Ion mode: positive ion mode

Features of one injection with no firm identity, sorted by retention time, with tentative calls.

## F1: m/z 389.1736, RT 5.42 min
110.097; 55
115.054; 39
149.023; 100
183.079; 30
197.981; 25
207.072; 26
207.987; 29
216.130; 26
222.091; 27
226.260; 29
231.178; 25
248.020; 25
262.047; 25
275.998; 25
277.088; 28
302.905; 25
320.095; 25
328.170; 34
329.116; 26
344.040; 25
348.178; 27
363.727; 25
Small ions: 110.097 C7H12N+. Ranked ion formulas (unconfirmed): C20H25N2O6+ (score 0.29, explains 64%). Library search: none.

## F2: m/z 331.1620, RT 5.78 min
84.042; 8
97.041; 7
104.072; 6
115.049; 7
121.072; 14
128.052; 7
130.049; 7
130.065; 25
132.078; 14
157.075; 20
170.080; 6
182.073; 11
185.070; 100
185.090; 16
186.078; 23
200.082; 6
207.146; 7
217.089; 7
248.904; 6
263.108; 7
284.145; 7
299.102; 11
Small ions: 104.072 C4H10NO2+, 97.041 C4H5N2O+. No confident formula. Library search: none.

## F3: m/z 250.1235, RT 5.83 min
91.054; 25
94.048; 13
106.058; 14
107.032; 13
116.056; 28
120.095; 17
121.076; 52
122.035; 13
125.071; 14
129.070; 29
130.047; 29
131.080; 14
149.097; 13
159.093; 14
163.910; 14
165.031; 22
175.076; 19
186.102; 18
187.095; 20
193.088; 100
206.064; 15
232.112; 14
Losses from the precursor: H2O to 232.112. Small ions: 131.080 C5H11N2O2+. Ranked ion formulas (unconfirmed): C12H16N3O3+ (score 0.43, explains 73%). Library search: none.

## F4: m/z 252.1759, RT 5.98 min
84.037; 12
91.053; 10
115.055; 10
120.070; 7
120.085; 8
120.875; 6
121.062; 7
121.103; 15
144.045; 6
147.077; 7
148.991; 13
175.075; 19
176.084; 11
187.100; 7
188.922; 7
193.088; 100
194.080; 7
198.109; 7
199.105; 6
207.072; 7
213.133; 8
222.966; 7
Small ions: 121.103 C9H13+. Ranked ion formulas (unconfirmed): C18H22N+ (score 0.39, explains 30%). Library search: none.

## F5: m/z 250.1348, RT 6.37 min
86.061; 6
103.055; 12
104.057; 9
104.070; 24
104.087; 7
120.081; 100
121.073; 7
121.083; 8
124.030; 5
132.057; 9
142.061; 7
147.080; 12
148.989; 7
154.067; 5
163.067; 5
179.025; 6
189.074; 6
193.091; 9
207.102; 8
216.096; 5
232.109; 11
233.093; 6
Small ions: 86.061 C4H8NO+. No confident formula. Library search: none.

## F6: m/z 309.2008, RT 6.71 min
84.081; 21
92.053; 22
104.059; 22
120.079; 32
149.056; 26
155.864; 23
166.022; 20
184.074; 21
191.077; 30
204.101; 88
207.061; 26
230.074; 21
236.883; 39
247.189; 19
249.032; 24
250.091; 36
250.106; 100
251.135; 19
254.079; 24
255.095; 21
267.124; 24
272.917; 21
Small ions: 84.081 C5H10N+. No confident formula. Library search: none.

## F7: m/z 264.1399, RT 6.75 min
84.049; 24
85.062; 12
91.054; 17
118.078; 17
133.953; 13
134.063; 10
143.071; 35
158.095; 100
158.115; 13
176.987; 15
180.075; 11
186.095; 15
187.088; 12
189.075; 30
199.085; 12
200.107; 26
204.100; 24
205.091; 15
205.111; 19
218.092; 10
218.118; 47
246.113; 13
Losses from the precursor: C6H10O4 to 118.078. No confident formula. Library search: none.

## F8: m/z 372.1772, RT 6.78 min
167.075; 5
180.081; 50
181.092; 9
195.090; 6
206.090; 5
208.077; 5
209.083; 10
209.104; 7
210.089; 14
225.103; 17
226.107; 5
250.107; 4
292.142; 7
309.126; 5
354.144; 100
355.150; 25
Ranked ion formulas (unconfirmed): C16H26N3O7+ (score 0.28, explains 89%). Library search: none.

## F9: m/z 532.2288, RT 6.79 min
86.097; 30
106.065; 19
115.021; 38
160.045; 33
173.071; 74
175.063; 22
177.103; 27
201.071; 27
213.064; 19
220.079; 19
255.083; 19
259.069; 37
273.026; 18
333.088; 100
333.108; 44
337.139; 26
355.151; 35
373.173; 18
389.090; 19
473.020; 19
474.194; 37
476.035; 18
Small ions: 86.097 C5H12N+. No confident formula. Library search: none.

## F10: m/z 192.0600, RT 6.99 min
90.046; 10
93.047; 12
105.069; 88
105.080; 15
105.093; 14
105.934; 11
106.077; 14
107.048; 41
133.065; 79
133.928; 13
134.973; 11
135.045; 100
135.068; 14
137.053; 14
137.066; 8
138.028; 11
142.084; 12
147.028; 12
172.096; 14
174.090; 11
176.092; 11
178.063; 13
Losses from the precursor: 3 H2O to 138.028. No confident formula. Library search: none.

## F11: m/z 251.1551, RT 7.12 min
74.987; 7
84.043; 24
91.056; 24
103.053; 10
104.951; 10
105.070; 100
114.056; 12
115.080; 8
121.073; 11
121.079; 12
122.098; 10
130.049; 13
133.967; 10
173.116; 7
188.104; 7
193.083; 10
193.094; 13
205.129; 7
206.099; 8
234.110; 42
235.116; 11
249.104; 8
Small ions: 122.098 C8H12N+. No confident formula. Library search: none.

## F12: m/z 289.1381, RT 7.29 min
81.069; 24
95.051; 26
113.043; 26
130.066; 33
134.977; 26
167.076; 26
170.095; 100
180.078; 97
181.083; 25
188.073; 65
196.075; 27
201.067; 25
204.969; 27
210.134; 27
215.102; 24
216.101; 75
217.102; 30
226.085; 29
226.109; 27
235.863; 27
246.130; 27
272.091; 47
Losses from the precursor: HNCO to 246.130. No confident formula. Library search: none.

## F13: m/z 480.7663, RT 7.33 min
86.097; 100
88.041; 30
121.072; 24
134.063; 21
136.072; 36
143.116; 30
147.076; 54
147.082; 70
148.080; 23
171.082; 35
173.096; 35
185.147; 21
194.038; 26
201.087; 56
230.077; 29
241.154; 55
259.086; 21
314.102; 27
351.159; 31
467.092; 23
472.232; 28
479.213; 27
Small ions: 88.041 C3H6NO2+, 86.097 C5H12N+. No confident formula. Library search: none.

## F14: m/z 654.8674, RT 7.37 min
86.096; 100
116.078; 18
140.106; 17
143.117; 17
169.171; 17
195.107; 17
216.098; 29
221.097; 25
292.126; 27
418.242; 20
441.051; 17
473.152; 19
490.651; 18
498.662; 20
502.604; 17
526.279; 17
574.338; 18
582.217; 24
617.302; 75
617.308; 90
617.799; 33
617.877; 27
Small ions: 169.171 C10H21N2+, 86.096 C5H12N+. No confident formula. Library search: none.

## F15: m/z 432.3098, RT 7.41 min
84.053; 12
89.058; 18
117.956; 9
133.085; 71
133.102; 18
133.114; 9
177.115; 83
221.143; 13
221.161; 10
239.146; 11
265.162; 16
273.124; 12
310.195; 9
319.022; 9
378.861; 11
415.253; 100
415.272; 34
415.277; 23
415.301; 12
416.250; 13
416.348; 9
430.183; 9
Losses from the precursor: NH3 to 415.277. No confident formula. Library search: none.

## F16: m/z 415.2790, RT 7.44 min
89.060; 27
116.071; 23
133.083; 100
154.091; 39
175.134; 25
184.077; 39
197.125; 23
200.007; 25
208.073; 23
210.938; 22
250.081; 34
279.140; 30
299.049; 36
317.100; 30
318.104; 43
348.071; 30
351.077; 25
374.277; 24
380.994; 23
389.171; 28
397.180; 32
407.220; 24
Small ions: 116.071 C5H10NO2+, 89.060 C4H9O2+. No confident formula. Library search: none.

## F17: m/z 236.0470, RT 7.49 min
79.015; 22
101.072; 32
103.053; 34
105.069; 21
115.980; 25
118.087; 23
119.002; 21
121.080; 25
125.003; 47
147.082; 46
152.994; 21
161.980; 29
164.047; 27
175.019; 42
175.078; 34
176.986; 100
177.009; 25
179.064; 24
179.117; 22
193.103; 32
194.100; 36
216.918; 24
Small ions: 101.072 C4H9N2O+. No confident formula. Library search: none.

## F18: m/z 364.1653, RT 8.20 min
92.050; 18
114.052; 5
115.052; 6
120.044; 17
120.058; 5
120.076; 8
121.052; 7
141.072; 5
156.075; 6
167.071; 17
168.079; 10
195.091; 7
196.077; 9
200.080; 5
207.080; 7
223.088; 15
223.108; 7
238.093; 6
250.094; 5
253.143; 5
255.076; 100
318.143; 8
No confident formula. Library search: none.

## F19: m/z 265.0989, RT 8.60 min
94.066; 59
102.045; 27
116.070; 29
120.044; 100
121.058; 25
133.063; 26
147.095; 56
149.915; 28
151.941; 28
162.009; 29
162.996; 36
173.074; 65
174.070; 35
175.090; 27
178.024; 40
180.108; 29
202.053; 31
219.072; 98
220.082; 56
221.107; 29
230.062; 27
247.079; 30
Losses from the precursor: H2O + NH3 to 230.062, CO2 to 221.107. Small ions: 116.070 C5H10NO2+, 94.066 C6H8N+. No confident formula. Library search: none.

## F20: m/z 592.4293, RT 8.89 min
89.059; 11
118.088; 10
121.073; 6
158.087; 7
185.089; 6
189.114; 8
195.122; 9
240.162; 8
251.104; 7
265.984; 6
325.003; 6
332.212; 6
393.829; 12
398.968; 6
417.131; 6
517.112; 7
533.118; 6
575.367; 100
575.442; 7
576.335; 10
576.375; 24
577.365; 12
Small ions: 118.088 C5H12NO2+, 89.059 C4H9O2+. No confident formula. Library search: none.

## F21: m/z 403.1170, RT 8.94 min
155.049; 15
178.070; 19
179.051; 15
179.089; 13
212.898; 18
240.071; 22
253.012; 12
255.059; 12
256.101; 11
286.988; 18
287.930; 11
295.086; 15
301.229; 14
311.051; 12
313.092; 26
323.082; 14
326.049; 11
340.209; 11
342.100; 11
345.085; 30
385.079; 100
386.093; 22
Ranked ion formulas (unconfirmed): C16H23N2O8S+ (score 0.15, explains 91%). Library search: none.

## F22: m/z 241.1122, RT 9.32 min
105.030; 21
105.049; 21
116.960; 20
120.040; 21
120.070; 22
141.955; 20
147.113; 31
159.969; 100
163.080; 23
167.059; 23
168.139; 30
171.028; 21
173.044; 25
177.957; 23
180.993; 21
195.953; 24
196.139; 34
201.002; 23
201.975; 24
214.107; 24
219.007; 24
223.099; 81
Losses from the precursor: H2O to 223.099. No confident formula. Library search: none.
